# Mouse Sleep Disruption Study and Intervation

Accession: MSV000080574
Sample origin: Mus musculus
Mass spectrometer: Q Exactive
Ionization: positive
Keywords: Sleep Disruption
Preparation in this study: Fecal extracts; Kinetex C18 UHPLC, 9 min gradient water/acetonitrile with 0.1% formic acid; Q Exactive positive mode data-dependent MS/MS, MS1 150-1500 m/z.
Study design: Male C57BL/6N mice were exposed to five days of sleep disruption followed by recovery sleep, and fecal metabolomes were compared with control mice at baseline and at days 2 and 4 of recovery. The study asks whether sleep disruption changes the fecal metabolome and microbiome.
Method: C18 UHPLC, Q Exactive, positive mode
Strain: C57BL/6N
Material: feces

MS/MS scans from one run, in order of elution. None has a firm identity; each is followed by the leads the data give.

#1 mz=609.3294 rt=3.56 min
(304.1721,10); (303.1695,32) [C17H23N2O3+]; (181.1053,13); (180.1019,100) [C10H14NO2+]; (124.0758,9) [C7H10NO+]
ID: Tentative composition C33H45N4O7+. Class: Tetrapyrroles and derivatives. Estimated probability 0.87.

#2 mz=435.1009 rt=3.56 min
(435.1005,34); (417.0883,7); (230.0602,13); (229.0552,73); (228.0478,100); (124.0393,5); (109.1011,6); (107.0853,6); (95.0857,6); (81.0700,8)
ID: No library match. Ranked ion formulas (unconfirmed): C23H19N2O5S+ (score 0.37, explains 97%); C17H20N2NaO10+ (score 0.12, explains 100%). Low-mass fragments fit 109.1011 C8H13+, 107.0853 C8H11+, 95.0857 C7H11+, 81.0700 C6H9+.

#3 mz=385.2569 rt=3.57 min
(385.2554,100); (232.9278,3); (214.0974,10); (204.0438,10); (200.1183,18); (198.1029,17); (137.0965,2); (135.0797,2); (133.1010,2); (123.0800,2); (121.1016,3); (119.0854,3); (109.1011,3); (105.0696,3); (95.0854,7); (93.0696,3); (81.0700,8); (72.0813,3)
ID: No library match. Formula: undetermined. Low-mass fragments fit 137.0965 C9H13O+, 133.1010 C10H13+, 121.1016 C9H13+, 119.0854 C9H11+, 109.1011 C8H13+, 105.0696 C8H9+, 95.0854 C7H11+, 93.0696 C7H9+, 81.0700 C6H9+, 72.0813 C4H10N+.

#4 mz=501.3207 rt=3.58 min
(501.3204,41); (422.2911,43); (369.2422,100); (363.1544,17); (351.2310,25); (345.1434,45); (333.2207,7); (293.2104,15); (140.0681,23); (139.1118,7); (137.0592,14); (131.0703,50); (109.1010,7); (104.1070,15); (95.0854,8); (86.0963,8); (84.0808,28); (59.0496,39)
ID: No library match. Formula: undetermined. Low-mass fragments fit 109.1010 C8H13+, 104.1070 C5H14NO+, 95.0854 C7H11+, 86.0963 C5H12N+, 84.0808 C5H10N+, 59.0496 C3H7O+. Often a marker: 84.0808 (lysine or pipecolate immonium); isomers are possible.

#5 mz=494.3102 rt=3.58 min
(412.2829,22) [C26H38NO3+ loss of CH6O4]; (376.2112,56) [C21H30NO5+ loss of C6H14O2]; (330.2061,44) [C20H28NO3+ loss of C7H16O4]; (313.1793,28); (312.1949,100) [C17H28O5+•]; (304.1904,66) [C18H26NO3+ loss of C9H18O4]; (287.1636,70) [C18H23O3+]; (277.2157,35) [C18H29O2+]; (258.1844,38) [C17H24NO+]; (245.1532,58) [C16H21O2+]; (182.0811,39) [C9H12NO3+]; (165.0550,35) [C9H9O3+]; (151.1119,24) [C10H15O+]; (136.0756,35) [C8H10NO+]; (134.0597,23) [C8H8NO+]; (109.1011,30) [C8H13+]; (81.0701,32) [C6H9+]; (67.0545,36) [C5H7+]
ID: Ion C27H44NO7+, likely [M+H]+ of C27H43NO7; structure open. Estimated probability 0.87.

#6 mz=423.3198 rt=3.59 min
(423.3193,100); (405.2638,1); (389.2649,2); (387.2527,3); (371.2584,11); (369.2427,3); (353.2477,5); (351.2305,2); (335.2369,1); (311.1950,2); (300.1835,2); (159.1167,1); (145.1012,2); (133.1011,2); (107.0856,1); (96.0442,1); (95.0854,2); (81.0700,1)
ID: Tentative composition C24H43N2O4+. Another ion of the same compound would help confirm this.

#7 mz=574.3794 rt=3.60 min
(189.1118,5) [C9H17O4+]; (175.1329,4) [C9H19O3+]; (133.0860,4) [C6H13O3+]; (132.0736,5); (131.0702,100) [C6H11O3+]; (117.0911,7) [C6H13O2+]; (103.0754,15) [C5H11O2+]; (89.0598,11) [C4H9O2+]; (86.0965,4); (59.0496,75) [C3H7O+]
ID: Ion C26H56NO12+, likely [M+NH4]+ of C26H52O12; structure open. Estimated probability 0.90.
Possible structures (probability): COCCOCCOCCOCCOCCOCCOCCOCCOCCOCCC(=O)OC(C)(C)C as [M+NH4]+, p=11%; COCCOCCOCCOCCOCCOCCNCCOCCOCCOCCOCCOCCOC as [M+H]+, p=5%; CCCCOCCOCCOCCOCCOCCOCCOCCOCCOCCOCCC(=O)OC as [M+NH4]+, p=5%; other, p=79%

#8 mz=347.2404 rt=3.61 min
(293.2103,50) [C18H29O3+ loss of 3 H2O]; (276.2029,25); (275.1998,100) [C18H27O2+ loss of H8O4]; (257.1905,21) [C18H25O+ loss of H10O5]; (195.1379,21); (173.1172,39) [C9H17O3+ loss of C9H18O3]; (159.1169,21) [C12H15+ loss of C6H20O6]; (149.0957,23) [C10H13O+ loss of C8H22O5]; (133.1010,28) [C10H13+]; (121.1010,34) [C9H13+]; (109.1015,31) [C8H13+]; (107.0855,29) [C8H11+]; (99.0802,23) [C6H11O+]; (95.0854,39) [C7H11+]; (93.0698,29) [C7H9+]; (81.0700,50) [C6H9+]; (67.0546,26) [C5H7+]; (60.0449,35)
ID: Ion C18H35O6+, likely [M+H]+ of C18H34O6; structure open. Estimated probability 0.96.
Possible structures for C18H34O6 [M+H]+ (probability): Phloionic acid, O=C(O)CCCCCCCC(O)C(O)CCCCCCCC(=O)O, p=30%; other, p=70%

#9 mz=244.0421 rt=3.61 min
(244.0425,83) [C13H10NO2S+ precursor]; (217.0512,14); (216.0479,100) [C12H10NOS+ loss of CO]; (202.0318,17) [C11H8NOS+ loss of C2H2O]; (151.1115,3); (123.1166,19); (81.0699,4)
ID: Ion C13H10NO2S+, likely [M+H]+ of C13H9NO2S; structure open. Estimated probability 0.72.

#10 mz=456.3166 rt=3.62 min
(189.1121,4) [C9H17O4+]; (175.1331,6) [C9H19O3+]; (132.0736,5); (131.0703,100) [C6H11O3+]; (117.0910,17) [C6H13O2+]; (103.0753,11) [C5H11O2+]; (59.0496,90) [C3H7O+]; (57.0340,3)
ID: Ion C21H46NO9+, likely [M+NH4]+ of C21H42O9; structure open. This scan alone may not settle the call. Estimated probability 0.90.
Possible structures for C21H42O9 [M+NH4]+ (probability): CC(O)COC(C)COC(C)COC(C)COC(C)COC(C)COC(C)C(=O)O (in silico), p=13%; CC(O)COC(C)COC(C)COC(C)COC(C)COC(C)COCCC(=O)O, p=4%; other, p=83%

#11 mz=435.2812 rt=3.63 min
(435.2825,100) [C22H40N2NaO5+ precursor]; (309.1216,7); (270.1513,13); (269.1467,72) [C11H22N2NaO4+ loss of C11H18O]; (229.0553,10); (228.0479,7); (189.1118,10) [C9H17O4+]; (185.1170,7) [C10H17O3+]; (166.0862,10) [C9H12NO2+]; (145.0476,8); (144.0444,45) [C9H6NO+]; (137.0582,4) [C6H10NaO2+]; (130.0650,3) [C9H8N+]; (126.0547,7) [C6H8NO2+]; (125.0959,10) [C8H13O+]; (121.1008,7) [C9H13+]; (107.0855,7) [C8H11+]; (95.0857,7) [C7H11+]
ID: Tentative composition C22H40N2NaO5+. Another ion of the same compound would help confirm this. Estimated probability 0.64.

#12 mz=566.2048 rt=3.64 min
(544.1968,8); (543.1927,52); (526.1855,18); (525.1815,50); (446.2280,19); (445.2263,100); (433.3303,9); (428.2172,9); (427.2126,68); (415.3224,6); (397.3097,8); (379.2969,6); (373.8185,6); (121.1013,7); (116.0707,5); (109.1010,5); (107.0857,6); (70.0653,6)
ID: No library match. Formula: undetermined. Low-mass fragments fit 121.1013 C9H13+, 116.0707 C5H10NO2+, 109.1010 C8H13+, 107.0857 C8H11+, 70.0653 C4H8N+.

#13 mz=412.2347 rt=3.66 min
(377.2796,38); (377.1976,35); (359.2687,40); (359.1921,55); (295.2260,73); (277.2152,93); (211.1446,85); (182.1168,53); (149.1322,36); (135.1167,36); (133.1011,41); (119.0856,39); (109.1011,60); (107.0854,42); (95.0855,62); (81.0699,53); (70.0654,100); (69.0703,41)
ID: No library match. Formula: undetermined. Precursor loses H2O + NH3 to 377.1976. Low-mass fragments fit 149.1322 C11H17+, 135.1167 C10H15+, 133.1011 C10H13+, 119.0856 C9H11+, 109.1011 C8H13+, 107.0854 C8H11+, 95.0855 C7H11+, 81.0699 C6H9+, 70.0654 C4H8N+, 69.0703 C5H9+. Often a marker: 70.0654 (proline immonium); isomers are possible.

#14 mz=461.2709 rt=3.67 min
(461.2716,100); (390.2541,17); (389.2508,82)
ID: [M+Na]+ of C21H42O9; a weak lead is CCCCCCOCCOCCOCCOCCOCCOCCOCCC(=O)O or something close to it. Class: Carboxylic acids and derivatives. Estimated probability 0.51.
Possible structures for C21H42O9 [M+Na]+ (probability): CCCCCCOCCOCCOCCOCCOCCOCCOCCC(=O)O, p=38%; CC(O)COC(C)COC(C)COC(C)COC(C)COC(C)COCCC(=O)O, p=17%; CC(O)COC(C)COC(C)COC(C)COC(C)COC(C)COC(C)C(=O)O (in silico), p=3%; other, p=42%

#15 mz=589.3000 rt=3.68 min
(589.3015,33) [C33H41N4O6+ precursor]; (466.2309,20) [C26H32N3O5+ loss of C7H9NO]; (465.2233,64) [C26H31N3O5+•]; (464.2175,100) [C26H30N3O5+ loss of C7H11NO]; (447.2154,6) [C28H31O5+ loss of C5H10N4O]; (421.2355,15); (407.2154,6); (406.2109,29) [C24H28N3O3+ loss of C9H13NO3]; (405.2039,11); (392.1965,14) [C23H26N3O3+ loss of C10H15NO3]; (349.2105,8); (348.2067,42) [C22H26N3O+]; (347.1956,11); (346.1914,41) [C22H24N3O+]; (333.1827,23); (301.1516,7) [C12H21N4O5+]; (299.1380,14) [C17H19N2O3+]; (297.1223,5) [C17H17N2O3+]
ID: Ion C33H41N4O6+, likely [M+H]+ of C33H40N4O6; structure open. Class: Tetrapyrroles and derivatives. Estimated probability 0.83.
Possible structures for C33H40N4O6 [M+H]+ (probability): CC=C1C(=CC2=NC(=Cc3[nH]c(CC4NC(=O)C(CC)=C4C)c(C)c3CCC(=O)O)C(CCC(=O)O)=C2C)NC(=O)C1C (in silico), p=10%; other, p=90%

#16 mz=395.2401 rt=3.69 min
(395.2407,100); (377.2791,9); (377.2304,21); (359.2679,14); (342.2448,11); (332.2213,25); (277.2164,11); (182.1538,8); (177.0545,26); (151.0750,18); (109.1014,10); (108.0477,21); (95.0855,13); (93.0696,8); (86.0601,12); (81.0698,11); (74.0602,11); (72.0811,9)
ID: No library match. Formula: undetermined. Precursor loses H2O to 377.2304. Low-mass fragments fit 109.1014 C8H13+, 95.0855 C7H11+, 93.0696 C7H9+, 86.0601 C4H8NO+, 81.0698 C6H9+, 74.0602 C3H8NO+, 72.0811 C4H10N+.

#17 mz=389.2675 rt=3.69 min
(389.2709,20) [C24H37O4+ precursor]; (372.2615,30); (371.2581,100) [C24H35O3+ loss of H2O]; (354.2509,34); (353.2477,93) [C24H33O2+ loss of 2 H2O]; (335.2375,28) [C24H31O+ loss of 3 H2O]; (211.1479,17) [C16H19+ loss of C8H18O4]; (197.1315,15) [C15H17+ loss of C9H20O4]; (185.1322,14) [C14H17+]; (159.1165,18) [C12H15+]; (145.1012,21) [C11H13+]; (133.1012,14) [C10H13+]; (121.1009,17) [C9H13+]; (109.1012,15) [C8H13+]; (107.0853,17) [C8H11+]; (95.0855,22) [C7H11+]; (93.0698,16) [C7H9+]; (81.0700,20) [C6H9+]
ID: [M+H-2H2O]+ of C24H40O6; probably CC(CCC(=O)O)C1CCC2C3C(O)C(O)C4CC(O)CCC4(C)C3CC(O)C12C or a near isomer. Class: Steroids and steroid derivatives. Estimated probability 0.82.
Possible structures (probability): 3beta,7alpha,12alpha-Trihydroxychol-5-en-24-oic Acid, CC(CCC(=O)O)C1CCC2C3C(O)C=C4CC(O)CCC4(C)C3CC(O)C12C as [M+H-H2O]+, p=11%; CC(CCC(=O)O)C1CCC2C3C(O)C(O)C4CC(O)CCC4(C)C3CC(O)C12C as [M+H-2H2O]+, p=5%; CC(CCC(=O)O)C1CCC2C3C(=O)C(O)C4CC(O)CCC4(C)C3CCC12C as [M+H-H2O]+, p=4%; other, p=80%

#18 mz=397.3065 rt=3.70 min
(397.3076,50) [C22H41N2O4+ precursor]; (379.2960,52) [C22H39N2O3+ loss of H2O]; (379.2458,21); (361.2853,68) [C22H37N2O2+ loss of 2 H2O]; (332.2223,39); (215.1397,26) [C10H19N2O3+ loss of C12H22O]; (213.1596,94) [C11H21N2O2+ loss of C11H20O2]; (198.1119,54) [C10H16NO3+ loss of C12H25NO]; (196.1325,48) [C11H18NO2+]; (151.0752,36) [C9H11O2+]; (126.0914,36) [C7H12NO+]; (109.1012,32) [C8H13+]; (108.0478,39); (95.0858,27) [C7H11+]; (93.0699,24) [C7H9+]; (81.0699,23) [C6H9+]; (72.0810,100) [C4H10N+]; (70.0654,34) [C4H8N+]
ID: Ion C22H41N2O4+, likely [M+H]+ of C22H40N2O4; structure open. This scan alone may not settle the call. Estimated probability 0.71.

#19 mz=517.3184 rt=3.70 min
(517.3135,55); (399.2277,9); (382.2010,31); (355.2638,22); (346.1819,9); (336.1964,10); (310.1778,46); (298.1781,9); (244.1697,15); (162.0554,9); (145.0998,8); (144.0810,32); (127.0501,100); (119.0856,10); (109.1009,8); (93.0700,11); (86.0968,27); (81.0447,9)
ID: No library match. Formula: undetermined. Precursor loses C6H10O5 to 355.2638. Low-mass fragments fit 144.0810 C10H10N+, 119.0856 C9H11+, 109.1009 C8H13+, 93.0700 C7H9+, 86.0968 C5H12N+, 81.0447 C4H5N2+. Often a marker: 86.0968 (leucine or isoleucine immonium); isomers are possible.

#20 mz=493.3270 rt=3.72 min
(493.3277,26) [C27H45N2O6+ precursor]; (476.3189,21); (475.3159,65) [C27H43N2O5+ loss of H2O]; (457.3055,23) [C27H41N2O4+ loss of 2 H2O]; (419.2528,24) [C23H35N2O5+ loss of C4H10O]; (407.2539,27) [C22H35N2O5+ loss of C5H10O]; (369.1442,26); (273.1488,21) [C17H21O3+]; (255.1693,26) [C13H23N2O3+]; (217.0858,20) [C13H13O3+]; (205.0854,22) [C12H13O3+]; (182.0812,47) [C9H12NO3+]; (165.0547,26) [C9H9O3+]; (136.0756,37) [C8H10NO+]; (130.0863,79) [C6H12NO2+]; (95.0854,16) [C7H11+]; (84.0808,100) [C5H10N+]; (81.0700,16) [C6H9+]
ID: Ion C27H45N2O6+, likely [M+H]+ of C27H44N2O6; structure open. Estimated probability 0.77.

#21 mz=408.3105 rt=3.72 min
(374.2769,8); (373.2735,29) [C24H37O3+ loss of H2O + NH3]; (356.2663,29); (355.2631,100) [C24H35O2+ loss of 2 H2O + NH3]; (337.2518,6) [C24H33O+ loss of H9NO3]; (319.2417,4) [C24H31+ loss of H11NO4]; (245.1533,4); (241.1948,5); (227.1791,5); (213.1636,9) [C16H21+ loss of C8H21NO4]; (199.1479,5) [C15H19+]; (159.1167,7) [C12H15+]; (145.1011,5) [C11H13+]; (133.1010,4) [C10H13+]; (119.0854,5) [C9H11+]; (107.0854,5) [C8H11+]; (95.0855,4) [C7H11+]; (81.0700,5) [C6H9+]
ID: [M+NH4]+ of C24H38O4; a weak lead is 7alpha-hydroxy-3-oxo-5beta-cholan-24-oate, CC(CCC(=O)O)C1CCC2C3C(O)CC4CC(=O)CCC4(C)C3CCC12C or something close to it. Class: Steroids and steroid derivatives. Estimated probability 0.69.
Possible structures for C24H38O4 [M+NH4]+ (probability): Apocholic acid, CC(CCC(=O)O)C1CCC2=C3CCC4CC(O)CCC4(C)C3CC(O)C21C, p=30%; 7alpha-hydroxy-3-oxo-5beta-cholan-24-oate, CC(CCC(=O)O)C1CCC2C3C(O)CC4CC(=O)CCC4(C)C3CCC12C, p=12%; other, p=58%

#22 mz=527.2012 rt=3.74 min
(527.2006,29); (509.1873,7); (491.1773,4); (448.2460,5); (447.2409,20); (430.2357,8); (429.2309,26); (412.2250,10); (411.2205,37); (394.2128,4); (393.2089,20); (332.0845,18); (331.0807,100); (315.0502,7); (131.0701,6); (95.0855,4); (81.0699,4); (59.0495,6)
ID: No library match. Ranked ion formulas (unconfirmed): C31H31N2O4S+ (score 0.09, explains 92%). Low-mass fragments fit 59.0495 C3H7O+.

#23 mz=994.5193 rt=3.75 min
(426.3216,3); (409.3136,3); (408.3108,14) [C24H42NO4+]; (391.2842,5) [C24H39O4+]; (374.2769,19); (373.2737,88) [C24H37O3+]; (356.2663,22); (355.2631,100) [C24H35O2+]; (337.2525,4) [C24H33O+]; (213.1635,4)
ID: Tentative composition C48H84NO16S2+. Another ion of the same compound would help confirm this. Estimated probability 0.90.

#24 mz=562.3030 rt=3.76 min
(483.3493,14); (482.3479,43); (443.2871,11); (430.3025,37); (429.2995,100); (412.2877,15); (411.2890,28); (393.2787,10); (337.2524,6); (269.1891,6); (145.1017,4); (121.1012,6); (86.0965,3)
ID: Tentative composition C27H48NO9S+.

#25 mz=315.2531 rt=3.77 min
(280.2352,16); (279.2311,81) [C18H31O2+ loss of 2 H2O]; (261.2206,23) [C18H29O+ loss of 3 H2O]; (149.0597,100); (135.1168,21) [C10H15+ loss of C8H20O4]; (133.1008,17) [C10H13+ loss of C8H22O4]; (123.1168,21) [C9H15+ loss of C9H20O4]; (121.1010,24) [C9H13+ loss of C9H22O4]; (114.1276,21); (109.1011,37) [C8H13+]; (107.0853,18) [C8H11+]; (105.0334,16) [C7H5O+]; (95.0854,57) [C7H11+]; (93.0699,17) [C7H9+]; (83.0856,14) [C6H11+]; (81.0700,49) [C6H9+]; (69.0703,16) [C5H9+]; (67.0546,23) [C5H7+]
ID: The ion is C18H35O4+. Class: Fatty Acyls. Estimated probability 1.00.
